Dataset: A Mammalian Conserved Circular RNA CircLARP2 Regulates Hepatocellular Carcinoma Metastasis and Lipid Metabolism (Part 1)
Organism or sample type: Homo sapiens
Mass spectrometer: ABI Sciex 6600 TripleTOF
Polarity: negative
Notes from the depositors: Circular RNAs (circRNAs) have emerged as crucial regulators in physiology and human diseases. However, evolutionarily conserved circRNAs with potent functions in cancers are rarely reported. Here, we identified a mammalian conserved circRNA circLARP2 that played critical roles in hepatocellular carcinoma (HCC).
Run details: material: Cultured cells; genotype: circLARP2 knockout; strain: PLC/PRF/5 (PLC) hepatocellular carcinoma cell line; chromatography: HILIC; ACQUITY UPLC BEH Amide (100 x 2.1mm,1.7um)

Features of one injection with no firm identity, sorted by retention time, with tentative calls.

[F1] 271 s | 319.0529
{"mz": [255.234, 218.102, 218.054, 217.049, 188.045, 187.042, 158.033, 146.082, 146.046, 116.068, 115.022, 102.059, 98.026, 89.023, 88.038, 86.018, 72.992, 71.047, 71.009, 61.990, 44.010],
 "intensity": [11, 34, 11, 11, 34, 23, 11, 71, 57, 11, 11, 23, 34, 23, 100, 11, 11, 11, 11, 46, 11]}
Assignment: Small ions: 89.023 C3H5O3-, 72.992 C2HO3-. Commonly read as 89.023 (lactate), though other structures fit. No confident formula. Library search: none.

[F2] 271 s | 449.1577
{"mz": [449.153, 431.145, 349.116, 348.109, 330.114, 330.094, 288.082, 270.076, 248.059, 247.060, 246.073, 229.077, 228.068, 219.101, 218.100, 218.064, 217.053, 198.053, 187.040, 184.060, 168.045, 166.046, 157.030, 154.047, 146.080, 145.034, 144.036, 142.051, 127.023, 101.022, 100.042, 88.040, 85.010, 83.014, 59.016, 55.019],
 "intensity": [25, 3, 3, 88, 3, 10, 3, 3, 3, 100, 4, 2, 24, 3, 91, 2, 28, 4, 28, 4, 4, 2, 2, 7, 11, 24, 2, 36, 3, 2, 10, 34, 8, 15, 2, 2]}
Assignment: Small ions: 88.040 C3H6NO2-, 83.014 C4H3O2-. No confident formula. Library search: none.

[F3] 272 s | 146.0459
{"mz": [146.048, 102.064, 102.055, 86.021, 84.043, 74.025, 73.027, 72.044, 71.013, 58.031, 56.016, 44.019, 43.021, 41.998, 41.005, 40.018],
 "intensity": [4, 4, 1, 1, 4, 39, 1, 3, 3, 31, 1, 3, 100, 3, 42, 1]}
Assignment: The ion is C5H8NO4-. May be an in-source fragment. Some main peaks are unassigned, so the spectrum may be mixed.

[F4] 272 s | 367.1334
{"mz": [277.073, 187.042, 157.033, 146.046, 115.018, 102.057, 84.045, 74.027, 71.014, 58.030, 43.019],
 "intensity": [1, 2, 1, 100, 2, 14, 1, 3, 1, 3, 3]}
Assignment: Small ions: 102.057 C4H8NO2-. Candidate ion formulas, none certain: C17H23N2O5S- (score 0.35, explains 89%). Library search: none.

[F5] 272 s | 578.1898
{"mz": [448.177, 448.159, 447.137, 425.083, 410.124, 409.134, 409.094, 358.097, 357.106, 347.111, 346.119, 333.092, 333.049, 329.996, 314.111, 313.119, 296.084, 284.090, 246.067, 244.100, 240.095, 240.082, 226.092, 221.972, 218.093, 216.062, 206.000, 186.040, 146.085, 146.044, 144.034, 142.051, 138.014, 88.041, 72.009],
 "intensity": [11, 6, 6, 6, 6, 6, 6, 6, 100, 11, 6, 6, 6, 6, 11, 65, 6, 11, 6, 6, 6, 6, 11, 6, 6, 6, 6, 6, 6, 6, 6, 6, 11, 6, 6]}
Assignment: Small ions: 88.041 C3H6NO2-, 72.009 C2H2NO2-. No confident formula. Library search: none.

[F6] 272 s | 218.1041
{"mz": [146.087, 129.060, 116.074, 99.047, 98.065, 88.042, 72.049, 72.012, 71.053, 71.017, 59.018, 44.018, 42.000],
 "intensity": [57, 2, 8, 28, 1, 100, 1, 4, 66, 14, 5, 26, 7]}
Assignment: The ion is C9H16NO5-. A better scan would help confirm this. Some main peaks are unassigned, so the spectrum may be mixed.

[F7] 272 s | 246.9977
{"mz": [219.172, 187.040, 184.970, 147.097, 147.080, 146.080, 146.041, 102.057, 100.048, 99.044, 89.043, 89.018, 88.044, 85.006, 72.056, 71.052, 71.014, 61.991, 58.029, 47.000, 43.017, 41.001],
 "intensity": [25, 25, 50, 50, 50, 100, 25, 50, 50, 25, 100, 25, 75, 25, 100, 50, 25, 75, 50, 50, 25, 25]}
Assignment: Small ions: 43.017 C2H3O-. No confident formula. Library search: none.

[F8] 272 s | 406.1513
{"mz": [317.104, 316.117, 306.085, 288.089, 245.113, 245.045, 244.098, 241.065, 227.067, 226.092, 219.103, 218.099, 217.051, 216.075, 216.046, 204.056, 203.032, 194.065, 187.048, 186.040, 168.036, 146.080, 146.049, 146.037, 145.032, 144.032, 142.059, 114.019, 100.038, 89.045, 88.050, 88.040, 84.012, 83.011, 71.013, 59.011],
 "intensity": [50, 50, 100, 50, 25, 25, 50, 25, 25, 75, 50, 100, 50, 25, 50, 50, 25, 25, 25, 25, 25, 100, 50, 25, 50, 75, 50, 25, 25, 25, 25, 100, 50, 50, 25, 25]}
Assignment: Mass differences fit C6H10O5 to 244.098. Small ions: 114.019 C4H4NO3-, 88.040 C3H6NO2-, 71.013 C3H3O2-. No confident formula. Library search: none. The spectrum may be mixed.

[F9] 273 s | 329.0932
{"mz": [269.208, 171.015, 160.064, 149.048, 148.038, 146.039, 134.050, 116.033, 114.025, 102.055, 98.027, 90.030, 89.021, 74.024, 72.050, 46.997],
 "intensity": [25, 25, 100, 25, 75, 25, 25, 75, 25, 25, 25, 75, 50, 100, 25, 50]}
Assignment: Small ions: 102.055 C4H8NO2-, 74.024 C2H4NO2-. Commonly read as 74.024 (glycinate), though other structures fit. Candidate ion formulas, none certain: C12H17N4O5S- (score 0.08, explains 79%). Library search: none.

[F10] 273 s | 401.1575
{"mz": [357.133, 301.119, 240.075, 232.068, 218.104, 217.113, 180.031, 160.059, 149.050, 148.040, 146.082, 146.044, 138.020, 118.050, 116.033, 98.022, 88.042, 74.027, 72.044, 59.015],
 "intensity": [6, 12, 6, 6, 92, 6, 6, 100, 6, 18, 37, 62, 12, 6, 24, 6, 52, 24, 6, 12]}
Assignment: Small ions: 146.082 C6H12NO3-, 118.050 C4H8NO3-, 72.044 C3H6NO-, 59.015 C2H3O2-. No confident formula. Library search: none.

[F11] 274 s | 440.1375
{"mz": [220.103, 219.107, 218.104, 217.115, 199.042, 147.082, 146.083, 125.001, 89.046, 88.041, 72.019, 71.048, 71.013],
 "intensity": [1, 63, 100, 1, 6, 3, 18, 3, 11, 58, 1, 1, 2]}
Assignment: Small ions: 88.041 C3H6NO2-. No confident formula. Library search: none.

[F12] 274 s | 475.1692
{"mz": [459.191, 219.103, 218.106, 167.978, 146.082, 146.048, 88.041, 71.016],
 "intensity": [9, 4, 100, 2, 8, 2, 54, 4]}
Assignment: Small ions: 146.082 C6H12NO3-, 88.041 C3H6NO2-. No confident formula. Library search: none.

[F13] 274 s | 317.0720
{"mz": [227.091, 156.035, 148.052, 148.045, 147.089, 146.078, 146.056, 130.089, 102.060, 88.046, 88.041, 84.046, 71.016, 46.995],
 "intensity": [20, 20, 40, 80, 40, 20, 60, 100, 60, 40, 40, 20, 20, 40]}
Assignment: Small ions: 88.041 C3H6NO2-, 84.046 C4H6NO-. No confident formula. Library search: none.

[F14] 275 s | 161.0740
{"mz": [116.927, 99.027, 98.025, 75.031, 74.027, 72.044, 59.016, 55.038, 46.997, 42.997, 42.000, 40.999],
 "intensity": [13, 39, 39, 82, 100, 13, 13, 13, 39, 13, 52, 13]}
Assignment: Small ions: 72.044 C3H6NO-. No confident formula. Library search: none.

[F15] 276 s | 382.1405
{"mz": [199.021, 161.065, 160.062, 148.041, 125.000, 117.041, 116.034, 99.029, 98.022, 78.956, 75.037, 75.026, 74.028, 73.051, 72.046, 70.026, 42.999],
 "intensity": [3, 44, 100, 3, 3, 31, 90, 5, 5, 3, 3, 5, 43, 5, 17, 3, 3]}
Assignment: Small ions: 116.034 C4H6NO3-, 72.046 C3H6NO-. No confident formula. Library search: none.

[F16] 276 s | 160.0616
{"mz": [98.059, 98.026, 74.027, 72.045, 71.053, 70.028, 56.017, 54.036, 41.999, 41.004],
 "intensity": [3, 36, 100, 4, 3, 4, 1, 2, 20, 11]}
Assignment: The ion is C6H10NO4-. A better scan would help confirm this. Some main peaks are unassigned, so the spectrum may be mixed.
